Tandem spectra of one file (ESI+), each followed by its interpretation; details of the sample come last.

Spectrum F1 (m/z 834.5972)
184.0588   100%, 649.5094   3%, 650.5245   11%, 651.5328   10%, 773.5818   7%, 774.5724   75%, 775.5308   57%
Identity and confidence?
Tentative composition C48H85NO8P+. A better scan would help confirm this. Observed at 19.8 min.

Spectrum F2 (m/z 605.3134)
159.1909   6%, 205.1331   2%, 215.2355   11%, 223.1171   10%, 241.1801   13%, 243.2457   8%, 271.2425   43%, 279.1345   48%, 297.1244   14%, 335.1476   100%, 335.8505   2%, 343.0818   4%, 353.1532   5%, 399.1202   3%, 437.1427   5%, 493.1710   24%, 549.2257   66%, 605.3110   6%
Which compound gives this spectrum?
Ion formula C33H51O6P2+; adduct and structure open. A better scan would help confirm this. Observed at 20.1 min.

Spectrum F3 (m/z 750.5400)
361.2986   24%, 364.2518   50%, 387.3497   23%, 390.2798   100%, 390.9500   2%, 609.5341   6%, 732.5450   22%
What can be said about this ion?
Tentative composition C43H77NO7P+. Class: Glycerophospholipids. (p = 0.81). Observed at 20.2 min.
Peaks: 387.3497 = C26H45NO+•; 390.2798 = C27H36NO+; 609.5341 = C38H74O3P+

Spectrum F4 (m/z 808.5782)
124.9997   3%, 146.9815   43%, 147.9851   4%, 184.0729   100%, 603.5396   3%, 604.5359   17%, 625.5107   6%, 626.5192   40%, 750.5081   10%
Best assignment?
Tentative composition C44H84NNaO8P+. A better scan would help confirm this. (p = 0.65). Observed at 20.8 min.
Peaks: 146.9815 = C2H5NaO4P+

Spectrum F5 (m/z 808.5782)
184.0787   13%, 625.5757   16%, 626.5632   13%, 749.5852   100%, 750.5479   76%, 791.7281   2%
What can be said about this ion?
Ion formula C44H84NNaO8P+; adduct and structure open. A better scan would help confirm this. Observed at 20.8 min.

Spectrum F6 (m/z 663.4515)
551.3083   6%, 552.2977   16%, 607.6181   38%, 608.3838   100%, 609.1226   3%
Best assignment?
Ion formula C42H64O4P+; adduct and structure open. A better scan would help confirm this. Some main peaks are unassigned, so the spectrum may be mixed. Observed at 21.1 min.

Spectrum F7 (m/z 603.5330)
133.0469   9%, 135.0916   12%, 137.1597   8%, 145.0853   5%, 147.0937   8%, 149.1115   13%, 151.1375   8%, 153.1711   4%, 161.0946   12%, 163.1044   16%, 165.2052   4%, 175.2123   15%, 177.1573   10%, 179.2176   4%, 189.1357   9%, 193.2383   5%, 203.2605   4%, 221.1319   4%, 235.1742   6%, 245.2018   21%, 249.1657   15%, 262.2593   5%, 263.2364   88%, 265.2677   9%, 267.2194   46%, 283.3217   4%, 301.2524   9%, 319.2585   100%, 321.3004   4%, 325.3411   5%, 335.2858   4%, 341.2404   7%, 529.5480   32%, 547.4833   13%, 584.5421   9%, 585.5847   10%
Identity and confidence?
Tentative composition C39H71O4+. Observed at 21.1 min.

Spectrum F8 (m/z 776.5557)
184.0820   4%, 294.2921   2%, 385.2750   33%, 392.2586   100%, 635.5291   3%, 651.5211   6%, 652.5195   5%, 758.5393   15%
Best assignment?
Likely formula C45H78NO7P ([M+H]+, ion C45H79NO7P+). Class: Glycerophospholipids. (p = 0.78). Observed at 21.4 min.
Peaks: 385.2750 = C28H35N+•; 392.2586 = C26H34NO2+

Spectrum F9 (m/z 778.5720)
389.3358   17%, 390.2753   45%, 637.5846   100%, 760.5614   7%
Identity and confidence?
Tentative composition C45H81NO7P+. (p = 0.82). Observed at 21.7 min.
Peaks: 390.2753 = C20H41NO4P+; 760.5614 = C45H79NO6P+ (H2O lost)

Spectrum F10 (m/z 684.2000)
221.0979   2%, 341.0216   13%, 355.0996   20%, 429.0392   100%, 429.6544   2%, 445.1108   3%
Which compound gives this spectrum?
Reads as siloxane background ion. A better scan would help confirm this. (p = 0.93). Observed at 21.7 min.

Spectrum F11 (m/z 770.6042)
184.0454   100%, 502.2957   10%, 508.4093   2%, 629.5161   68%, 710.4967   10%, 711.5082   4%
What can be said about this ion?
Tentative composition C44H85NO7P+. A better scan would help confirm this. Observed at 21.7 min.

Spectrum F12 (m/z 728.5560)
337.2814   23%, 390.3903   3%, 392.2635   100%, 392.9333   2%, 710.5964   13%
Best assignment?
Tentative composition C41H79NO7P+. A better scan would help confirm this. Observed at 22.0 min.

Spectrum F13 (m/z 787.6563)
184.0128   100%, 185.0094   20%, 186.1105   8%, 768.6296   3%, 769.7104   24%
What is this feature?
Tentatively the lipid SM 40:2;O2 (C45H89N2O6P, [M+H]+). What was isolated is the M+2 isotope of that ion. (p = 0.55). Observed at 22.1 min.

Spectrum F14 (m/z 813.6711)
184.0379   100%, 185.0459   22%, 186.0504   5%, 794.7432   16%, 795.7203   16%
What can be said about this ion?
Tentative composition C47H92N2O6P+. What was isolated is the M+2 isotope of that ion. Observed at 22.2 min.

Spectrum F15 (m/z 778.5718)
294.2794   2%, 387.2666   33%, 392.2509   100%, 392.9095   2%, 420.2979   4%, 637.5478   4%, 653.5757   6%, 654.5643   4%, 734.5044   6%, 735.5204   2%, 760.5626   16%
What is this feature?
Ion formula C45H81NO7P+; adduct and structure open. A better scan would help confirm this. Observed at 22.3 min.

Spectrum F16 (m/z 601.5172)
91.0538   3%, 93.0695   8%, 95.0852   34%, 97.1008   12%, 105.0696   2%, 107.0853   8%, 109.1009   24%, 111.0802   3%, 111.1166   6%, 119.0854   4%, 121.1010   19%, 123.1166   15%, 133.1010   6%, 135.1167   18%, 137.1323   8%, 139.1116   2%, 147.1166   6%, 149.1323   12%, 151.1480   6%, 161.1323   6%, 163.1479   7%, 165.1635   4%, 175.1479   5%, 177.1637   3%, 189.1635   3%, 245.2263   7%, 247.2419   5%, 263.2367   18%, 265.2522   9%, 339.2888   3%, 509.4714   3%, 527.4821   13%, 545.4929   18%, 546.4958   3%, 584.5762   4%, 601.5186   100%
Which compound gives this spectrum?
Tentative composition C39H69O4+. (p = 0.85). Observed at 22.4 min.
Peaks: 91.0538 = C7H7+; 93.0695 = C7H9+; 95.0852 = C7H11+; 97.1008 = C7H13+; 105.0696 = C8H9+; 107.0853 = C8H11+; 109.1009 = C8H13+; 111.0802 = C7H11O+; 111.1166 = C8H15+; 119.0854 = C9H11+; 121.1010 = C9H13+; 123.1166 = C9H15+; 133.1010 = C10H13+; 135.1167 = C10H15+; 137.1323 = C10H17+; 139.1116 = C9H15O+; 147.1166 = C11H15+; 149.1323 = C11H17+; 151.1480 = C11H19+; 161.1323 = C12H17+; 163.1479 = C12H19+; 165.1635 = C12H21+; 175.1479 = C13H19+; 177.1637 = C13H21+; 189.1635 = C14H21+; 245.2263 = C18H29+; 247.2419 = C18H31+; 263.2367 = C18H31O+; 265.2522 = C18H33O+; 339.2888 = C21H39O3+; 509.4714 = C36H61O+ (C3H8O3 lost); 527.4821 = C36H63O2+ (C3H6O2 lost); 545.4929 = C36H65O3+ (C3H4O lost); 601.5186 = precursor

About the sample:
Source: Homo sapiens
Instrument: LTQ Velos ETD
Sample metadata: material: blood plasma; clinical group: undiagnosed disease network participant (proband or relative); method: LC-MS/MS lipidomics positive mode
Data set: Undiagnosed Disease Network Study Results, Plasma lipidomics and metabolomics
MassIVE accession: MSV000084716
